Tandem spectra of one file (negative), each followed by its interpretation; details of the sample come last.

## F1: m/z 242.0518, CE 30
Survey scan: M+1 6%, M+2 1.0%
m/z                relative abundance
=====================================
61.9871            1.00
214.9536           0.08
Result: Tentative composition C6H12NO9-. A better scan would help confirm this. RT = 431 s

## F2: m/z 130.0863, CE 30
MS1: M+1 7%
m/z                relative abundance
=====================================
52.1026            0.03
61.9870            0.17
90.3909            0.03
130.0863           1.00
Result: Composition C6H12NO2-; not identified further. A better scan would help confirm this. RT = 427 s

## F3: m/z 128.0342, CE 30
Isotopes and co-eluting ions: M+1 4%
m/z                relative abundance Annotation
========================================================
74.6427            0.01
82.0285            0.02               C4H4NO-
128.0343           1.00               precursor
Result: Composition C5H6NO3-; not identified further. A better scan would help confirm this. RT = 437 s

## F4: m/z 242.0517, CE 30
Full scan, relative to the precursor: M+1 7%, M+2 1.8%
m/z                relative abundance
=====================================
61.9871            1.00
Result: Tentative composition C6H12NO9-. A better scan would help confirm this. RT = 435 s

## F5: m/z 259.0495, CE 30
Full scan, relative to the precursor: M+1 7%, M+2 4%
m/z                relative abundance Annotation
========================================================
59.0125            0.22               C2H3O2-
63.9611            0.18
71.0126            0.18               C3H3O2-
78.9847            1.00               CH3O2S-
89.0232            0.23               C3H5O3-
101.0233           0.05               C4H5O3-
113.0234           0.07               C5H5O3-
179.0553           0.06               C6H11O6-
Result: Tentatively 1-methylsulfonylhexane-1,2,3,4,5,6-hexol, CS(=O)(=O)C(O)C(O)C(O)C(O)C(O)CO (C7H16O8S, [M-H]-). RT = 438 s.
Candidates for C7H16O8S [M-H]-, with the chance of each: 1-methylsulfonylhexane-1,2,3,4,5,6-hexol, CS(=O)(=O)C(O)C(O)C(O)C(O)C(O)CO, p=0.68 | none of these, p=0.32

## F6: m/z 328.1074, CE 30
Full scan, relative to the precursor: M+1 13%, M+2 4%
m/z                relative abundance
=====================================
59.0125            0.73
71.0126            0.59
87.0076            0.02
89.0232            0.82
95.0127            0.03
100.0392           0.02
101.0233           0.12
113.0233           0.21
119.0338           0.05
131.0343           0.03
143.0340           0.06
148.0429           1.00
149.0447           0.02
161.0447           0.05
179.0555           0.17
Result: Neutral losses: C6H12O6 to 148.0429. Small ions: 113.0233 C5H5O3-, 101.0233 C4H5O3-, 89.0232 C3H5O3-, 71.0126 C3H3O2-, 59.0125 C2H3O2-. Candidate ion formulas, none certain: C11H22NO8S-, score 0.45; C11H24NO6P2-, score 0.16. RT = 437 s

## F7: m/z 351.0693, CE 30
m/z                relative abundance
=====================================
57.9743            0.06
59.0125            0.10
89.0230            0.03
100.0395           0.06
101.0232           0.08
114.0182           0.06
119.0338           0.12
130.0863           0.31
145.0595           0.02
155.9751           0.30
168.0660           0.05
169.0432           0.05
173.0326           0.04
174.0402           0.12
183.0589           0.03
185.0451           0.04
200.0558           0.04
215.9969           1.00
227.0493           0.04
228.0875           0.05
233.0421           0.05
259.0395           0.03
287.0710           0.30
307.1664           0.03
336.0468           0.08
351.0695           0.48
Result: Small ions: 114.0182 C4H4NO3-, 100.0395 C4H6NO2-, 59.0125 C2H3O2-. Candidate ion formulas, none certain: C12H19N2O6S2-, score 0.34. The spectrum may be mixed. RT = 425 s

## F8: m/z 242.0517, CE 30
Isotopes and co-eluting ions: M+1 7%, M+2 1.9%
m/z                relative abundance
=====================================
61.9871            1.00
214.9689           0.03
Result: Tentative composition C6H12NO9-. A better scan would help confirm this. RT = 438 s

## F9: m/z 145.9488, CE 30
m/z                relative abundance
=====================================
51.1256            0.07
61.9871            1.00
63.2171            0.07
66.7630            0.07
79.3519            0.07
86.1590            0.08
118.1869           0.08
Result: Likely inorganic or metal-containing ion. A better scan would help confirm this. RT = 427 s

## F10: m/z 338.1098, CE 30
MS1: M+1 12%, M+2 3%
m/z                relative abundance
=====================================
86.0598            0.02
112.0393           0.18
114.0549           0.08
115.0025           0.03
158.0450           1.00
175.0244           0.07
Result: Neutral losses: C6H12O6 to 158.0450. Candidate ion formulas, none certain: C12H20NO10-, score 0.90. If right, neutral C12H21NO10, [M-H]-. Under C12H20NO10-: peaks explained: 175.0244 C6H7O6-, 158.0450 C6H8NO4-, 114.0549 C5H8NO2-, 112.0393 C5H6NO2-. RT = 434 s

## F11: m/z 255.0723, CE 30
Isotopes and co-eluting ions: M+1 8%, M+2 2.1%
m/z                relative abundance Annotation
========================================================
59.0125            0.12               C2H3O2-
61.9871            0.04
71.0126            0.09               C3H3O2-
75.0075            1.00               C2H3O3-
89.0232            0.12               C3H5O3-
113.0233           0.03
179.0555           0.04
Result: Tentative composition C8H15O9-. RT = 436 s.
Candidates for C8H16O9 [M-H]-, with the chance of each: O=C(CO)OC(O)C(O)C(O)C(O)C(O)CO, p=0.19 | 2,3,4,5,6,7,8-heptahydroxyoctanoic acid, O=C(O)C(O)C(O)C(O)C(O)C(O)C(O)CO, p=0.08 | 2-[(2R,3S,4R,5R)-1,2,3,4,5,6-hexahydroxyhexoxy]acetic acid, O=C(O)COC(O)C(O)C(O)C(O)C(O)CO, p=0.07 | none of these, p=0.66

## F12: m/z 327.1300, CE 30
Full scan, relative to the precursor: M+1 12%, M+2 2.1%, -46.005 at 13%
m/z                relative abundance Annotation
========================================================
54.9220            0.03
59.0127            0.18               C2H3O2-
62.9530            0.03
71.0126            0.23               C3H3O2-
89.0234            0.14               C3H5O3-
101.0235           0.22               C4H5O3-
113.0236           0.08               C5H5O3-
119.0704           0.05               C5H11O3-
125.1087           0.03
147.0655           0.42               C6H11O4-
161.0449           0.20               C6H9O5-
215.2726           0.22
237.0522           0.04
281.1246           1.00
Result: Composition C12H23O10-; not identified further. RT = 435 s

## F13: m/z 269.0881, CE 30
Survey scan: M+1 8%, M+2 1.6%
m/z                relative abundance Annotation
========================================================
65.4050            0.06
71.0128            0.07               C3H3O2-
89.0232            1.00               C3H5O3-
118.4316           0.05
148.2012           0.06
220.5190           0.05
223.0814           0.11               C8H15O7-
Result: Composition C9H17O9-; not identified further. RT = 431 s

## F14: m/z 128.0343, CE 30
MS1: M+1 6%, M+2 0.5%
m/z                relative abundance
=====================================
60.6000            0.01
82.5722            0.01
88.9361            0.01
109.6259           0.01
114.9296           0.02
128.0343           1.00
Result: Tentative composition C5H6NO3-. A better scan would help confirm this. RT = 427 s

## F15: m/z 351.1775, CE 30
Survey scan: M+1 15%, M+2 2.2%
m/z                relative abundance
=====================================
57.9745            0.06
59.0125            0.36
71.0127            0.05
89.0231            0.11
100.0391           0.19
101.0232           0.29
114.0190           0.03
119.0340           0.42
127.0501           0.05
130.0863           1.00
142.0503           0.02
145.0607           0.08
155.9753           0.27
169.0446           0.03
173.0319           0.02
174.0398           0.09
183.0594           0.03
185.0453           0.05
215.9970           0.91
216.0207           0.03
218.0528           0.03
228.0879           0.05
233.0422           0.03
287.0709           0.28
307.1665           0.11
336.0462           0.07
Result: Small ions: 101.0232 C4H5O3-, 89.0231 C3H5O3-, 71.0127 C3H3O2-, 59.0125 C2H3O2-. RT = 424 s

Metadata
Organism: Arabidopsis thaliana
Instrument: Thermo Q Exactive HF hybrid Orbitrap
Material: plant tissue
Method: HILIC amide, negative mode
Study: Arabidopsis Nit1 knockout metabolomics
